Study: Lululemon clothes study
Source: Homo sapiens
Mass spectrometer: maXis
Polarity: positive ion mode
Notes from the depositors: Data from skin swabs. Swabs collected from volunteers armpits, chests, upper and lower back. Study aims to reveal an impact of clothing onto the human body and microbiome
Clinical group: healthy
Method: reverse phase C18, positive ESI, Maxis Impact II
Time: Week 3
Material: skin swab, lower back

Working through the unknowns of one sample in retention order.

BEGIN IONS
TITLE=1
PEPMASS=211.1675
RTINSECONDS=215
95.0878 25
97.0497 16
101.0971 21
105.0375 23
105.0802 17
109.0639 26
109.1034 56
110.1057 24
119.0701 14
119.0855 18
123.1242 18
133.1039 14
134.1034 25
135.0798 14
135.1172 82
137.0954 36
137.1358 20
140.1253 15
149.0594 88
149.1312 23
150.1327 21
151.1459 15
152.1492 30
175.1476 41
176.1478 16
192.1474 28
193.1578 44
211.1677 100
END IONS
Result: Ion formula probably C13H23O2+. Much of the strong signal is not assigned to this ion.

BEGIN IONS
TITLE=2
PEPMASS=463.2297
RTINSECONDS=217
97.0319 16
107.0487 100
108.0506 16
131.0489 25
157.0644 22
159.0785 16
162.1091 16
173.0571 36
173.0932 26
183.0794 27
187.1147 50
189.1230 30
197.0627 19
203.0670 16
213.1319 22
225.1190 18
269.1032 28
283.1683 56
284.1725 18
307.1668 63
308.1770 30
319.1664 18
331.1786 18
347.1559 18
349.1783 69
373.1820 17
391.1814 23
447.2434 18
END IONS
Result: Tentatively OCC1OC(OC(CCCCc2ccc(O)cc2)CCc2ccc(O)cc2)C(O)C(O)C1O or a related isomer (C25H34O8, [M+H]+).
Assigned peaks: 349.1783 = C23H25O3+ | 331.1786 = C16H27O7+ | 319.1664 = C22H23O2+ | 283.1683 = C19H23O2+ | 269.1032 = C13H17O6+ | 183.0794 = C13H11O+ | 157.0644 = C11H9O+ | 131.0489 = C9H7O+ | 107.0487 = C7H7O+
Ranked candidates for C25H34O8 [M+H]+: OCC1OC(OC(CCCCc2ccc(O)cc2)CCc2ccc(O)cc2)C(O)C(O)C1O (31%) | none of these (69%)

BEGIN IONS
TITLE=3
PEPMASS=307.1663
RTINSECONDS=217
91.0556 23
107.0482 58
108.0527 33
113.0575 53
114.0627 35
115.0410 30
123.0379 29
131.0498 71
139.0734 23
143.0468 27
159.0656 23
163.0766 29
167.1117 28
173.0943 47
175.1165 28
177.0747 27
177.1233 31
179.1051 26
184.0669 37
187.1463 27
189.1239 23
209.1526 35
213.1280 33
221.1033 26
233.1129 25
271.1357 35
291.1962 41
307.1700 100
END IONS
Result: Ion formula probably C21H23O2+. May be an in-source fragment. Much of the strong signal is not assigned to this ion.
